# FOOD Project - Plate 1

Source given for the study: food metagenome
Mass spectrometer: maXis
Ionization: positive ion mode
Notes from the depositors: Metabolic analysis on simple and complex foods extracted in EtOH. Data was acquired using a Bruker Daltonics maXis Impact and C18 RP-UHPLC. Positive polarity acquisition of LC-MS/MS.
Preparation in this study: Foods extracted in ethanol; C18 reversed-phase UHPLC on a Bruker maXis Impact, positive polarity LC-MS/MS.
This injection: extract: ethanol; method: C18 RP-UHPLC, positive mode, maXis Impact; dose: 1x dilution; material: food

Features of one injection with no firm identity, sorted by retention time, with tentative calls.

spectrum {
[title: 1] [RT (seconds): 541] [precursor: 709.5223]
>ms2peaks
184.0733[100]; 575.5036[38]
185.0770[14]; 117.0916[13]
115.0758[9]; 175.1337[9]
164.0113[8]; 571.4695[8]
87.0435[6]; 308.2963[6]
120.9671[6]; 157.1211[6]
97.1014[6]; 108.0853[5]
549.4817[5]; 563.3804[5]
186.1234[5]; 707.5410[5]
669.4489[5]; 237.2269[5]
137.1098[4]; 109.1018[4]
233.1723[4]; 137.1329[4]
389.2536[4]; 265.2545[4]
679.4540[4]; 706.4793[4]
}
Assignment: By mass alone: 97.1014 C7H13+, 87.0435 C4H7O2+. No confident formula. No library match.

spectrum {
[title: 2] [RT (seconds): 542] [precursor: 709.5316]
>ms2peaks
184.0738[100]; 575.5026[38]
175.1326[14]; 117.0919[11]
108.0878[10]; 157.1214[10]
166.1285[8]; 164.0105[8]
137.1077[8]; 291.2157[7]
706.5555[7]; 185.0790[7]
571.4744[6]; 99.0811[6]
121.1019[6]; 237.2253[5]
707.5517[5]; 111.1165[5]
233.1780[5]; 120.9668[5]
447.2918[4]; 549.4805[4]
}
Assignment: By mass alone: 137.1077 C8H13N2+, 121.1019 C9H13+, 117.0919 C6H13O2+, 99.0811 C6H11O+. No confident formula. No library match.

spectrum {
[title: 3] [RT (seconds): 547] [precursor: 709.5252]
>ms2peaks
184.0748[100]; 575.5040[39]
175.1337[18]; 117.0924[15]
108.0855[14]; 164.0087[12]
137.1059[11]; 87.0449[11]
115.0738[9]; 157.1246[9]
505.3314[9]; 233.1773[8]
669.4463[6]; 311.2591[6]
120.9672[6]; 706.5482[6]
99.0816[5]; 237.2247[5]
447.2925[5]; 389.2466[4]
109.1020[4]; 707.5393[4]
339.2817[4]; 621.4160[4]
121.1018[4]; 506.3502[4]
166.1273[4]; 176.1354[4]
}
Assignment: By mass alone: 117.0924 C6H13O2+, 99.0816 C6H11O+, 87.0449 C4H7O2+. No confident formula. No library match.

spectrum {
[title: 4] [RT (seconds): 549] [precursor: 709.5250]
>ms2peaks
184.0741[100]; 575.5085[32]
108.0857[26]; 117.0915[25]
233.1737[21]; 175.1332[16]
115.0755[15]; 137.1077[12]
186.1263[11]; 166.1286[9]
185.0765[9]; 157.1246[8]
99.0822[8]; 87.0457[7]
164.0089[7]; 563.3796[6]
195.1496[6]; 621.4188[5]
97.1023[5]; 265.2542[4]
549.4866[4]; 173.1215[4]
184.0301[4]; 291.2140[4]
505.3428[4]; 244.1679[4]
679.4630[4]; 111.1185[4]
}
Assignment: By mass alone: 137.1077 C8H13N2+, 97.1023 C7H13+. No confident formula. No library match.

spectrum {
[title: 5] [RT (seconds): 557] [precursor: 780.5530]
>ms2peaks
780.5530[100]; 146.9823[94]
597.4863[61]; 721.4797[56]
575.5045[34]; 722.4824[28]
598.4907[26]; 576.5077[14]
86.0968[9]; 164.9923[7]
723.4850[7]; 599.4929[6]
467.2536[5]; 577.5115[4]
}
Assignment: Ion C42H80NNaO8P+, likely [M+Na]+ of C42H80NO8P; structure open. Likely class: Glycerophospholipids.
Peak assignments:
  86.0968: C5H12N+
  146.9823: C2H5NaO4P+
  164.9923: C2H7NaO5P+
  467.2536: C23H41NaO6P+
  721.4797: C39H71NaO8P+ (C3H9N lost)
  780.5530: C42H80NNaO8P+ (precursor)

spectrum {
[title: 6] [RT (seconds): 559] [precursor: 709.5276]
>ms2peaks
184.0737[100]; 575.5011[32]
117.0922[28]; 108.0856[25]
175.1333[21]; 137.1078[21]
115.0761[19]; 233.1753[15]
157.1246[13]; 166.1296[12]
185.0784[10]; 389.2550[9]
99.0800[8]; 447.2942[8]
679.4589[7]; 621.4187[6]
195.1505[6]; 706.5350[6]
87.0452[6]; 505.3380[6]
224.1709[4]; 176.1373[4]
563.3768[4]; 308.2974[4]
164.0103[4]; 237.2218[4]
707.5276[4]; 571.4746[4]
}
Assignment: By mass alone: 137.1078 C8H13N2+, 117.0922 C6H13O2+, 115.0761 C6H11O2+, 87.0452 C4H7O2+. No confident formula. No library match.

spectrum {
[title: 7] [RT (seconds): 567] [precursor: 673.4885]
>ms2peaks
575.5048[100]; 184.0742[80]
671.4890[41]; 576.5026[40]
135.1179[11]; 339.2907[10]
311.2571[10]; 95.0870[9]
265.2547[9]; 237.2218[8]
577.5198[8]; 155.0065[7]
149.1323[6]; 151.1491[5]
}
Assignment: By mass alone: 151.1491 C11H19+, 149.1323 C11H17+, 135.1179 C10H15+. No confident formula. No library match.

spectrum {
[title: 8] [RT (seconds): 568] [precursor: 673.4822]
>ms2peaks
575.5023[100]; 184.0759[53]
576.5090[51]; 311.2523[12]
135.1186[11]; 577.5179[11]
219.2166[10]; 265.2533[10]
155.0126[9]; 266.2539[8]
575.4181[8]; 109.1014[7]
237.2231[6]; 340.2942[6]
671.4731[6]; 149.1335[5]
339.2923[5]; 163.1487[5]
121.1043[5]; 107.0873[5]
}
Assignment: Losses from the precursor: H3PO4 to 575.5023. By mass alone: 163.1487 C12H19+, 149.1335 C11H17+, 109.1014 C8H13+. No confident formula. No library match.

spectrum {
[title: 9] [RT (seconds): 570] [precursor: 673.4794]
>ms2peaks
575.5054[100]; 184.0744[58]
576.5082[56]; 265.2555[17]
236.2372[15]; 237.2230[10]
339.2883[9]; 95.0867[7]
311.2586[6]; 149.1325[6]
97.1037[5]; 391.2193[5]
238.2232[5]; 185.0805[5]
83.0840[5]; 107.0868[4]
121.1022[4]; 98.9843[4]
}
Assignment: Losses from the precursor: H3PO4 to 575.5054. By mass alone: 149.1325 C11H17+, 95.0867 C7H11+. No confident formula. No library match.

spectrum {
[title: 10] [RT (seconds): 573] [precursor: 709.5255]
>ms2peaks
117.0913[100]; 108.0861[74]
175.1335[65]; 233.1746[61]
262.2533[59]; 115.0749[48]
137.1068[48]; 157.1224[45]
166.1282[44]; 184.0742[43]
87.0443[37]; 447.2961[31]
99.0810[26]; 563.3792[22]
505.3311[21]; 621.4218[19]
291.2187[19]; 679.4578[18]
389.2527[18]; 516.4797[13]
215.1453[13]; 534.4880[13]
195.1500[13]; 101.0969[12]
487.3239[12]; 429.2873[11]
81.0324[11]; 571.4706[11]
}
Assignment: By mass alone: 101.0969 C6H13O+, 87.0443 C4H7O2+. No confident formula. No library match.

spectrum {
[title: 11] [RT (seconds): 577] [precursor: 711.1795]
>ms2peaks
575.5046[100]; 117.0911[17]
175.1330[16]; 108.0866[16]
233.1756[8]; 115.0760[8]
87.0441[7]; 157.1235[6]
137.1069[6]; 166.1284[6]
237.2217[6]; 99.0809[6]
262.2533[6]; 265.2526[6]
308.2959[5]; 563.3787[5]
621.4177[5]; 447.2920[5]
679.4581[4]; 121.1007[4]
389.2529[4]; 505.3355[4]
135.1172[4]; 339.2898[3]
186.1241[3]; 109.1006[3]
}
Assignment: By mass alone: 157.1235 C9H17O2+, 87.0441 C4H7O2+. No confident formula. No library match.

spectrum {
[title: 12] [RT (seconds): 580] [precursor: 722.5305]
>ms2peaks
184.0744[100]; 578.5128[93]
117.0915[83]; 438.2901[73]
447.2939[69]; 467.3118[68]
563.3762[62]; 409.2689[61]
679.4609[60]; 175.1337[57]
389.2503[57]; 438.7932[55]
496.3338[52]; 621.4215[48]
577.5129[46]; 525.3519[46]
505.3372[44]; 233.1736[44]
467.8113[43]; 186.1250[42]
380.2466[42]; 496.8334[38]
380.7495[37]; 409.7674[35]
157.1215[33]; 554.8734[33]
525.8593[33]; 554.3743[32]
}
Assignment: No confident formula. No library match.

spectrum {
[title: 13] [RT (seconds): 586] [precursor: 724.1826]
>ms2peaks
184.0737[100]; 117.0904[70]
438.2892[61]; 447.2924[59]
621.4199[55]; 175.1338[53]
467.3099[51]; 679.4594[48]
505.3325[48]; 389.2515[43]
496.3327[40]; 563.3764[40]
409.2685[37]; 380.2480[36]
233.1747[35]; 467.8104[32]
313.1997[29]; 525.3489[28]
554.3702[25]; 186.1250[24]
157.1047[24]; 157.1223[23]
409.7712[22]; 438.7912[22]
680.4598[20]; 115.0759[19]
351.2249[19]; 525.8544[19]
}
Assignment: No confident formula. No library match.

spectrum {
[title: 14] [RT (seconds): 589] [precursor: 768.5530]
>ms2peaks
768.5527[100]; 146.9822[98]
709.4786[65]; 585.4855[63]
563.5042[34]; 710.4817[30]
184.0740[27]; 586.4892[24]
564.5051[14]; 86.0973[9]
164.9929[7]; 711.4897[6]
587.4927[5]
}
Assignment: Ion C41H80NNaO8P+, likely [M+Na]+ of C41H80NO8P; structure open.
Peak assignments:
  86.0973: C5H12N+
  146.9822: C2H5NaO4P+
  164.9929: C2H7NaO5P+
  709.4786: C38H71NaO8P+ (C3H9N lost)
  768.5527: C41H80NNaO8P+ (precursor)

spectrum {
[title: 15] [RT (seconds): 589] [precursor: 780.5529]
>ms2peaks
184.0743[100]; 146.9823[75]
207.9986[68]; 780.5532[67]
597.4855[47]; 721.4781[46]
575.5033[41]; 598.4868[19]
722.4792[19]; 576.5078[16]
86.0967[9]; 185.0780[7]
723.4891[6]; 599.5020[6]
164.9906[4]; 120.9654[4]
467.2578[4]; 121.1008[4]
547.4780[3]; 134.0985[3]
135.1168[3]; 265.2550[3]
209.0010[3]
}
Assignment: Best ion formula, uncertain: C42H80NNaO8P+.
Peak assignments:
  86.0967: C5H12N+
  146.9823: C2H5NaO4P+
  207.9986: C3H8NNaO6P+
  721.4781: C39H71NaO8P+ (C3H9N lost)
  780.5532: C42H80NNaO8P+ (precursor)

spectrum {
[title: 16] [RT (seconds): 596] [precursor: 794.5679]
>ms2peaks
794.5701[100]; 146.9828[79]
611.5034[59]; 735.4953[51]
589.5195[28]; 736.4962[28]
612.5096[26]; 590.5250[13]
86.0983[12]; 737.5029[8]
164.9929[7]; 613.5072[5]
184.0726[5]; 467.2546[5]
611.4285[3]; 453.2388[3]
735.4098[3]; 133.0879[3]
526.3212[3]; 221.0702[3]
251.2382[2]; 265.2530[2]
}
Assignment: Best ion formula, uncertain: C45H81NO8P+.
Peak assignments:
  184.0726: C5H15NO4P+
  453.2388: C24H38O6P+
  467.2546: C25H40O6P+
  589.5195: C38H69O4+
  735.4953: C42H72O8P+ (C3H9N lost)
  736.4962: C41H71NO8P+ (C4H10 lost)
  794.5701: C45H81NO8P+ (precursor)

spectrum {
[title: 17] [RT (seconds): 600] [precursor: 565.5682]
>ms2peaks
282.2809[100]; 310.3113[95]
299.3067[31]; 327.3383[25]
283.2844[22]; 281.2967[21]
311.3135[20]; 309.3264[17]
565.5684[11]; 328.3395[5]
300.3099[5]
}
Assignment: [M+H]+ of C36H72N2O2; probably N-[2-(hexadecanoylamino)ethyl]octadecanamide, CCCCCCCCCCCCCCCCCC(=O)NCCNC(=O)CCCCCCCCCCCCCCC or a near isomer.
Peak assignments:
  281.2967: C18H37N2+
  282.2809: C18H36NO+
  299.3067: C18H39N2O+
  309.3264: C20H41N2+
  310.3113: C20H40NO+
  327.3383: C20H43N2O+
  565.5684: C36H73N2O2+ (precursor)
Structure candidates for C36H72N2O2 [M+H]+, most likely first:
  N-[2-(hexadecanoylamino)ethyl]octadecanamide, CCCCCCCCCCCCCCCCCC(=O)NCCNC(=O)CCCCCCCCCCCCCCC 0.73
  something else 0.27

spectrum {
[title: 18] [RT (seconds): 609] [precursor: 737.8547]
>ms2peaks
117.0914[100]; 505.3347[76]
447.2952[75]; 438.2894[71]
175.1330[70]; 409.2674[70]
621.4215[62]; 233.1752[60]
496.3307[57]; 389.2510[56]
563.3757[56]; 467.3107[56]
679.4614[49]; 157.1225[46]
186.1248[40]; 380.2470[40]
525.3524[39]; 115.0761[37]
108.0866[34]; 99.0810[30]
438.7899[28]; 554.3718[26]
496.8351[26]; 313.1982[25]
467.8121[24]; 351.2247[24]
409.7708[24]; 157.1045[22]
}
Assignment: By mass alone: 115.0761 C6H11O2+. No confident formula. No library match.

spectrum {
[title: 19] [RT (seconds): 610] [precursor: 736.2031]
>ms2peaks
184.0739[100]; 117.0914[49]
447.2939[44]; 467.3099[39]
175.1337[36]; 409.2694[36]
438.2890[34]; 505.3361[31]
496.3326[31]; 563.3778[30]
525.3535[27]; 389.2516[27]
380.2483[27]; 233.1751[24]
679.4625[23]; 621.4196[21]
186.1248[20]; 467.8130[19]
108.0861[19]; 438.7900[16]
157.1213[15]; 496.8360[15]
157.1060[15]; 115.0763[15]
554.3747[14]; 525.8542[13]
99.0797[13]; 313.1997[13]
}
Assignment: By mass alone: 115.0763 C6H11O2+. No confident formula. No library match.
